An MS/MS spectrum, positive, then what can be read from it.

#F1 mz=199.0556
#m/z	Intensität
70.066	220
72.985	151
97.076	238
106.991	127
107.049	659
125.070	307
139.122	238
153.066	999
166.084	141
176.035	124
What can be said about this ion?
Tentative composition C8H11N2O2S+. (p = 0.68). tR 1.4 min.
Fragment ions: 70.066 C4H8N+ | 97.076 C5H9N2+ | 107.049 C7H7O+ | 125.070 C6H9N2O+ | 153.066 C7H9N2O2+

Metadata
Mass spectrometer: Xevo G2 Q-Tof
Study design: Saprobic Stachybotrys fungi isolated from semi-arid regions of Brazil were cultured with different additives, likely to induce spirolactam/spirolactone metabolites. Each treatment has a matching blank (medium) sample.
Treatment: SAHA (HDAC inhibitor)
Run type: medium control
Study: Stachybotrys at
MassIVE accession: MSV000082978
